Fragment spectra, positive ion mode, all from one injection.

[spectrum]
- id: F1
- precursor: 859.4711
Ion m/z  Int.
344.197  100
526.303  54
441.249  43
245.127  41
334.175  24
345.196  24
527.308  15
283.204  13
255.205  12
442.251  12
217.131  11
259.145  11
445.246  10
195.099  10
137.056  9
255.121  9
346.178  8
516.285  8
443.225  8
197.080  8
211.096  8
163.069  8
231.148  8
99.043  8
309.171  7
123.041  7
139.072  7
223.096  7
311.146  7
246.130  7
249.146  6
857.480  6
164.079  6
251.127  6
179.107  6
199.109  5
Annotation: Ion formula probably C45H63N8O9+. Class: Carboxylic acids and derivatives. Eluted at 346 s.
Fragment ions: 99.043 = C5H7O2+; 179.107 = C11H15O2+; 195.099 = C7H11N6O+; 197.080 = C10H13O4+; 217.131 = C11H15N5+•; 223.096 = C12H15O4+; 231.148 = C14H19N2O+; 245.127 = C14H17N2O2+; 249.146 = C11H17N6O+; 251.127 = C14H19O4+; 255.121 = C13H19O5+; 283.204 = C20H27O+; 309.171 = C18H21N4O+; 311.146 = C12H19N6O4+; 334.175 = C17H24N3O4+

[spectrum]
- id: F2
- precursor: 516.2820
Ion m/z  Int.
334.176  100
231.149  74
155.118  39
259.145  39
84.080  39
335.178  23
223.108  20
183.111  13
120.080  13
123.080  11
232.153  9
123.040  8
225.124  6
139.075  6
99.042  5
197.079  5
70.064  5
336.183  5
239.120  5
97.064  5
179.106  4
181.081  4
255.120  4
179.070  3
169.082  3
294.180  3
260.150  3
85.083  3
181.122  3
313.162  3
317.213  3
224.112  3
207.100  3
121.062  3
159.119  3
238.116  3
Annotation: Likely formula C26H37N5O6 ([M+H]+, ion C26H38N5O6+). Eluted at 309 s.
Fragment ions: 70.064 = C4H8N+; 84.080 = C5H10N+; 97.064 = C6H9O+; 120.080 = C8H10N+; 123.040 = C2H7N2O4+; 123.080 = C8H11O+; 139.075 = C8H11O2+; 155.118 = C8H15N2O+; 179.106 = C11H15O2+; 181.081 = C5H13N2O5+; 183.111 = C9H15N2O2+; 223.108 = C11H15N2O3+; 231.149 = C14H19N2O+

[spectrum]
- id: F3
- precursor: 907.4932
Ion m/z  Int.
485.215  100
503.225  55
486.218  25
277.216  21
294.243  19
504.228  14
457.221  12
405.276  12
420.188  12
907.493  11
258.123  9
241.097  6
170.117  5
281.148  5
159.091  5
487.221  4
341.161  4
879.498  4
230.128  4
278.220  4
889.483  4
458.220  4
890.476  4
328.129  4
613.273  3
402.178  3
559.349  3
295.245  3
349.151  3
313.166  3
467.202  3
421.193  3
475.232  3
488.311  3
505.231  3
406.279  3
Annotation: Tentatively Aselacin C, CCCCCC=CC=CC(=O)CCCCCCCC(=O)NC(CCC(N)=O)C(=O)NC1C(=O)NCCC(=O)NC(Cc2c[nH]c3ccccc23)C(=O)NC(CO)C(=O)NCC(=O)OC1C or a related isomer (C46H66N8O11, [M+H]+). Class: Peptidomimetics. Eluted at 280 s.
Fragment ions: 159.091 = C10H11N2+; 170.117 = C9H16NO2+; 230.128 = C13H16N3O+; 241.097 = C14H13N2O2+; 258.123 = C14H16N3O2+; 277.216 = C18H29O2+; 281.148 = C14H21N2O4+; 294.243 = C18H32NO2+; 405.276 = C24H33N6+; 485.215 = C27H33O8+; 503.225 = C27H35O9+; 907.493 = precursor
Chance of each structure for C46H66N8O11 [M+H]+: Aselacin C, CCCCCC=CC=CC(=O)CCCCCCCC(=O)NC(CCC(N)=O)C(=O)NC1C(=O)NCCC(=O)NC(Cc2c[nH]c3ccccc23)C(=O)NC(CO)C(=O)NCC(=O)OC1C: 0.52; not listed: 0.48

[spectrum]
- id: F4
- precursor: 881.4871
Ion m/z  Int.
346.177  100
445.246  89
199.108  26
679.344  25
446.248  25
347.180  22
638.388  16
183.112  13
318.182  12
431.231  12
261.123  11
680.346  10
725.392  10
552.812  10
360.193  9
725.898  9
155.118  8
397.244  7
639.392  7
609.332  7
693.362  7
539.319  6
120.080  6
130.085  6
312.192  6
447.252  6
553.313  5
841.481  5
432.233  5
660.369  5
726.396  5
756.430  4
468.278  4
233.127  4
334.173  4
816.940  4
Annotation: By mass alone: 155.118 C8H15N2O+, 130.085 C6H12NO2+, 120.080 C8H10N+. No formula scored well. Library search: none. Eluted at 297 s.

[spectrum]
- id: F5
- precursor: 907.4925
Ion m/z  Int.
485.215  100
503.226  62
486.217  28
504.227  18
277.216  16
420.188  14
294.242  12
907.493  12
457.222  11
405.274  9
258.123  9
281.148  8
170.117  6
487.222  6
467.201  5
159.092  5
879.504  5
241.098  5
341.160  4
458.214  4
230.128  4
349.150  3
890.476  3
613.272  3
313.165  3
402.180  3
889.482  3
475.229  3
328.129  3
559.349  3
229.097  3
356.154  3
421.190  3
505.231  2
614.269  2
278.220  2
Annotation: Tentatively Aselacin C, CCCCCC=CC=CC(=O)CCCCCCCC(=O)NC(CCC(N)=O)C(=O)NC1C(=O)NCCC(=O)NC(Cc2c[nH]c3ccccc23)C(=O)NC(CO)C(=O)NCC(=O)OC1C or a related isomer (C46H66N8O11, [M+H]+). Class: Peptidomimetics. Eluted at 283 s.
Fragment ions: 159.092 = C10H11N2+; 170.117 = C9H16NO2+; 258.123 = C14H16N3O2+; 277.216 = C18H29O2+; 281.148 = C14H21N2O4+; 294.242 = C18H32NO2+; 341.160 = C18H21N4O3+; 485.215 = C27H33O8+; 907.493 = precursor
Chance of each structure for C46H66N8O11 [M+H]+: Aselacin C, CCCCCC=CC=CC(=O)CCCCCCCC(=O)NC(CCC(N)=O)C(=O)NC1C(=O)NCCC(=O)NC(Cc2c[nH]c3ccccc23)C(=O)NC(CO)C(=O)NCC(=O)OC1C: 0.52; not listed: 0.48

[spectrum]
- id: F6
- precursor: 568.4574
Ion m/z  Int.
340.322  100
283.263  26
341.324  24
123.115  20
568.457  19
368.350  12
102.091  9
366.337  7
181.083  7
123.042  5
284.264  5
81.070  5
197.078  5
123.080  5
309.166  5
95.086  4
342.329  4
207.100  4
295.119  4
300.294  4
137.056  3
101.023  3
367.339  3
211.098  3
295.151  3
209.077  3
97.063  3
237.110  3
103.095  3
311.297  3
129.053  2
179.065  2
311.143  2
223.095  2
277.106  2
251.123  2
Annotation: Ion formula probably C33H62NO6+. A better scan would help confirm this. Eluted at 343 s.

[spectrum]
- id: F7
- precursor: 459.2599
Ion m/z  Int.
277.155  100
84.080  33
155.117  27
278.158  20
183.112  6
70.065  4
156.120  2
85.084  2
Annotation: Likely formula C24H34N4O5 ([M+H]+, ion C24H35N4O5+). Eluted at 327 s.

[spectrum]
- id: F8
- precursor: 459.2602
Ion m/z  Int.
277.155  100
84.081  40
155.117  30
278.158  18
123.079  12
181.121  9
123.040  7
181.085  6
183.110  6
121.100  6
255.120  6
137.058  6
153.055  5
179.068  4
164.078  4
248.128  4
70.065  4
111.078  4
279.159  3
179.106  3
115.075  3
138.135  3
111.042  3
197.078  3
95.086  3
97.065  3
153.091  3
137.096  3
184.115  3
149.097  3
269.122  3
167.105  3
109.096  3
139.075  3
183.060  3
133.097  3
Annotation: Likely formula C24H34N4O5 ([M+H]+, ion C24H35N4O5+). Eluted at 337 s.

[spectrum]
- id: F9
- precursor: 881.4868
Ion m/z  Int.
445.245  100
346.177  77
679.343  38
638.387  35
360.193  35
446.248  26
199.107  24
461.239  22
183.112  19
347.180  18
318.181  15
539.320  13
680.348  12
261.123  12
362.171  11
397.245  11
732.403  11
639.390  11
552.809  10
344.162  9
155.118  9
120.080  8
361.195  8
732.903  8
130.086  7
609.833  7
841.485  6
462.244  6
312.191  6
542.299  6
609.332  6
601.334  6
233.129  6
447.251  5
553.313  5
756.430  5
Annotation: By mass alone: 155.118 C8H15N2O+, 130.086 C6H12NO2+, 120.080 C8H10N+. No formula scored well. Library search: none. Eluted at 290 s.

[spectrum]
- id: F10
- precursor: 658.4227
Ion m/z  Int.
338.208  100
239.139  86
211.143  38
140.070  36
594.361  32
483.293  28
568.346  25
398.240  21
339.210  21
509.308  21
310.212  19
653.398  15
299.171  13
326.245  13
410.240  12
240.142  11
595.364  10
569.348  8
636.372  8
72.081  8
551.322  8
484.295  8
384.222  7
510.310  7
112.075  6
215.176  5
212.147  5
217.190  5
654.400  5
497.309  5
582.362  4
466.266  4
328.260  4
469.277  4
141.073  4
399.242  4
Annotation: By mass alone: 140.070 C7H10NO2+, 112.075 C6H10NO+, 72.081 C4H10N+. No formula scored well. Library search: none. Eluted at 280 s.

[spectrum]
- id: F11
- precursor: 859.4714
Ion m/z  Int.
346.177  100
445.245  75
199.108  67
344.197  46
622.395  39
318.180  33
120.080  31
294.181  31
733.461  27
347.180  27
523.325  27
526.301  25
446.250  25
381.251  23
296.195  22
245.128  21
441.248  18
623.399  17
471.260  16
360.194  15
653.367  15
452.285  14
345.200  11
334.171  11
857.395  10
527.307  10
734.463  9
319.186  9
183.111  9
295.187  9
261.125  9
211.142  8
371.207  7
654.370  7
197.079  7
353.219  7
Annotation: Ion formula probably C45H63N8O9+. Eluted at 341 s.
Fragment ions: 120.080 = C8H10N+; 183.111 = C9H15N2O2+; 199.108 = C9H15N2O3+; 245.128 = C14H17N2O2+; 294.181 = C15H24N3O3+; 296.195 = C15H26N3O3+; 318.180 = C17H24N3O3+; 334.171 = C12H24N5O6+; 346.177 = C19H20N7+; 353.219 = C18H25N8+; 360.194 = C24H26NO2+; 371.207 = C20H27N4O3+; 381.251 = C24H33N2O2+; 445.245 = C24H29N8O+; 526.301 = C28H40N5O5+; 733.461 = C41H61N6O6+
Chance of each structure for C45H62N8O9 [M+H]+: Psammosilenin B, CCC(C)C1NC(=O)C(C(C)O)NC(=O)C(Cc2ccccc2)NC(=O)C2CCCN2C(=O)C(C(C)C)NC(=O)C(Cc2ccccc2)NC(=O)CNC(=O)C2CCCN2C1=O: 0.19; not listed: 0.81

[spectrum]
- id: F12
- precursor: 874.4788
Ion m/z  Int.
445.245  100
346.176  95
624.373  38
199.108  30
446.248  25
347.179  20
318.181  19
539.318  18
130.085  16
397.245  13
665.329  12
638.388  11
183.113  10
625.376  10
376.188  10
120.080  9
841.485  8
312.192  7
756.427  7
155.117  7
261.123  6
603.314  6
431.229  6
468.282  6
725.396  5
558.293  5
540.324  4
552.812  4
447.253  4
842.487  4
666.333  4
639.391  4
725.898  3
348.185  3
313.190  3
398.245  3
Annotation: By mass alone: 130.085 C6H12NO2+, 120.080 C8H10N+. No formula scored well. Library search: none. Eluted at 285 s.

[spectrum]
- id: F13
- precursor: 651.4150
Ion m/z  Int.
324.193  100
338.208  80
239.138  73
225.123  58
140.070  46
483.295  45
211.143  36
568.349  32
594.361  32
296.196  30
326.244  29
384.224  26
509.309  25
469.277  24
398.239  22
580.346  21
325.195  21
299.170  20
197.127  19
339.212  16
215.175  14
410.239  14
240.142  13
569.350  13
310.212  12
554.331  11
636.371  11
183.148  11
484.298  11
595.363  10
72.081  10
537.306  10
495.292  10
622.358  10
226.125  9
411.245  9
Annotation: By mass alone: 140.070 C7H10NO2+. No formula scored well. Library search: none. Eluted at 281 s.

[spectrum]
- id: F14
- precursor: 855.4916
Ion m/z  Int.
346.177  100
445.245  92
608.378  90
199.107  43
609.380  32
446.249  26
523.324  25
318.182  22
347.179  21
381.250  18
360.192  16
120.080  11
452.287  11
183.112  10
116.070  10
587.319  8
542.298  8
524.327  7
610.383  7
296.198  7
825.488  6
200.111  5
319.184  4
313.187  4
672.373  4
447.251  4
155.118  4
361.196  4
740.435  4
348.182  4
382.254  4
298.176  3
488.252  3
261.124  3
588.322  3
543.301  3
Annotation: By mass alone: 120.080 C8H10N+, 116.070 C5H10NO2+. No formula scored well. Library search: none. Eluted at 297 s.

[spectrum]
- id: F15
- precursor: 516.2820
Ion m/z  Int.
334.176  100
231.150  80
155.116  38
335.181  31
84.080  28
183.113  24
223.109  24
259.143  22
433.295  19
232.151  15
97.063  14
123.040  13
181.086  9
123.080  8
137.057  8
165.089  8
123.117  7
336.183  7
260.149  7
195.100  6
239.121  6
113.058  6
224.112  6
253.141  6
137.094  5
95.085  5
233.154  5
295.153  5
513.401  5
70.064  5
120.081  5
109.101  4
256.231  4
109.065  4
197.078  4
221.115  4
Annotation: Likely formula C26H37N5O6 ([M+H]+, ion C26H38N5O6+). Eluted at 299 s.
Fragment ions: 70.064 = C4H8N+; 84.080 = C5H10N+; 95.085 = C7H11+; 109.101 = C8H13+; 123.040 = C2H7N2O4+; 123.080 = C8H11O+; 123.117 = C9H15+; 181.086 = C10H13O3+; 183.113 = C9H15N2O2+; 223.109 = C14H13N3+•; 259.143 = C15H19N2O2+; 295.153 = C16H23O5+; 334.176 = C19H26O5+•

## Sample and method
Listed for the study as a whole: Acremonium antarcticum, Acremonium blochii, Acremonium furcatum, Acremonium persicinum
Instrument: impact HD
Preparation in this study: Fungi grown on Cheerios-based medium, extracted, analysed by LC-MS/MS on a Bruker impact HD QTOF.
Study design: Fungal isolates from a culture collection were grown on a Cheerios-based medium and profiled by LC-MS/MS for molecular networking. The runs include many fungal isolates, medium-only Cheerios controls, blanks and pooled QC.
Run details: method: LC-MS/MS, Bruker impact HD; medium: Cheerios-based medium
Data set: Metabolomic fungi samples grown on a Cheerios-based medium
Keywords: Metabolomic, fungi, Microbes, Cheerios
